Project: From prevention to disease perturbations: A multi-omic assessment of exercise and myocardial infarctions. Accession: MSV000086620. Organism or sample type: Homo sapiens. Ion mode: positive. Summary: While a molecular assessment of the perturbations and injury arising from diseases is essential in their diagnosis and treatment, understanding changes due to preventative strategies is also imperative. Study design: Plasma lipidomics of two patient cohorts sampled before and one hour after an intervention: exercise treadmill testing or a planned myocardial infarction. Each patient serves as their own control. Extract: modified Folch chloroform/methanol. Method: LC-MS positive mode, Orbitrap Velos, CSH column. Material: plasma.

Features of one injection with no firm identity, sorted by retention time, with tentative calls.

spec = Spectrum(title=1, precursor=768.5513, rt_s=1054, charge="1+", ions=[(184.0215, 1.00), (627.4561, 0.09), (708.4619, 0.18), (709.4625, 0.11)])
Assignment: Best ion formula, uncertain: C43H79NO8P+. This scan alone may not settle the call.

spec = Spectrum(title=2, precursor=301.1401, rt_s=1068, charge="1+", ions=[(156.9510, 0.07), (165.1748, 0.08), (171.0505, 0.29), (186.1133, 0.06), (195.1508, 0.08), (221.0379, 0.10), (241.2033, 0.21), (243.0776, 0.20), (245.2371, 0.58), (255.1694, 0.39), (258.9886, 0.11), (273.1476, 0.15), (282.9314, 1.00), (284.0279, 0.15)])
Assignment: Best ion formula, uncertain: C16H22NaO4+. This scan alone may not settle the call.

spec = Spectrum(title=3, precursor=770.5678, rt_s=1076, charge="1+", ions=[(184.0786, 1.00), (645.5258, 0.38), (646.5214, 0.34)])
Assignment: The ion is C43H81NO8P+. This scan alone may not settle the call. Much of the strong signal is not assigned to this ion.

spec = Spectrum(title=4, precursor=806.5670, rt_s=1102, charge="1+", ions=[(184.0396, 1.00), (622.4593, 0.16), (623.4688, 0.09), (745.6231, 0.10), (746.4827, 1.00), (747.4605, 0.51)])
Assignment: Best ion formula, uncertain: C46H81NO8P+. This scan alone may not settle the call.

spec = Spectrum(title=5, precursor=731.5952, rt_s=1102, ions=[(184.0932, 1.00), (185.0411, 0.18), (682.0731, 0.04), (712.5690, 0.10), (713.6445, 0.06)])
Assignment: Best ion formula, uncertain: C41H82N2O6P+. What was isolated is the M+2 isotope of that ion.

spec = Spectrum(title=6, precursor=766.5727, rt_s=1107, charge="1+", ions=[(184.0434, 1.00), (623.5024, 0.06), (624.5120, 0.26, "C37H71NO4P+"), (625.4574, 0.69, "C36H66O6P+")])
Assignment: Best ion formula, uncertain: C44H81NO7P+. Estimated probability 0.81.

spec = Spectrum(title=7, precursor=780.5463, rt_s=1131, charge="1+", ions=[(146.9815, 0.95, "C2H5NaO4P+"), (184.0730, 0.12), (465.2371, 0.05, "C23H39NaO6P+"), (575.5024, 0.47), (597.4841, 1.00), (721.4772, 0.28, "C39H71NaO8P+"), (780.5481, 0.11, "precursor")])
Assignment: Ion C42H80NNaO8P+, likely [M+Na]+ of C42H80NO8P; structure open. Estimated probability 0.83.

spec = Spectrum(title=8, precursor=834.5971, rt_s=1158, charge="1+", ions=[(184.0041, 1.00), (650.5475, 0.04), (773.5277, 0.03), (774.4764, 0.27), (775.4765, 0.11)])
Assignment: Best ion formula, uncertain: C48H85NO8P+. This scan alone may not settle the call.

spec = Spectrum(title=9, precursor=806.5641, rt_s=1164, ions=[(146.9817, 0.47, "C2H5NaO4P+"), (184.0733, 0.20), (601.5189, 0.27, "C39H69O4+"), (623.5010, 1.00), (747.4929, 0.46, "C41H73NaO8P+"), (806.5664, 0.23, "precursor")])
Assignment: Probably PC 36:3, C44H82NO8P, as [M+Na]+. Estimated probability 0.84.

spec = Spectrum(title=10, precursor=796.5825, rt_s=1175, charge="1+", ions=[(184.0605, 1.00, "C8H10NO4+"), (655.5963, 0.12), (673.5392, 0.04), (737.4885, 0.03), (753.5149, 0.37)])
Assignment: Best ion formula, uncertain: C45H83NO8P+.

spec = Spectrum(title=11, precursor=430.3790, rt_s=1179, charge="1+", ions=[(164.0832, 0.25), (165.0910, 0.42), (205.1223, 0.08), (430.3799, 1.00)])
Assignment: Fragments with one fitting formula: 165.0910 C10H13O2+. Ranked ion formulas (unconfirmed): C25H53NO2P+ 0.09. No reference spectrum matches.

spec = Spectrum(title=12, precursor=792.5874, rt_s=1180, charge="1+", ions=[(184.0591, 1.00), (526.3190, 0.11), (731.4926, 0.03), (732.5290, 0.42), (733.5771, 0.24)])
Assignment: Best ion formula, uncertain: C46H83NO7P+.

spec = Spectrum(title=13, precursor=794.6051, rt_s=1185, charge="1+", ions=[(184.0303, 1.00), (611.5507, 0.16, "C38H76O3P+"), (735.5327, 0.71, "C43H76O7P+"), (736.5425, 0.03)])
Assignment: Best ion formula, uncertain: C46H85NO7P+. This scan alone may not settle the call. Estimated probability 0.71.

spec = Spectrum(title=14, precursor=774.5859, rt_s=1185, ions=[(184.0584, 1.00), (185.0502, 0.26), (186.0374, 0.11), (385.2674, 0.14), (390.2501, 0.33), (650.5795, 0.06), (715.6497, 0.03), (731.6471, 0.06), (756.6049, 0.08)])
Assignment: Best ion formula, uncertain: C46H80NO8+. This scan alone may not settle the call. Estimated probability 0.71.

spec = Spectrum(title=15, precursor=724.5255, rt_s=1204, charge="1+", ions=[(361.3282, 0.32), (364.2592, 1.00, "C18H39NO4P+"), (706.5506, 0.15)])
Assignment: The ion is C41H75NO7P+. This scan alone may not settle the call. Estimated probability 0.98.
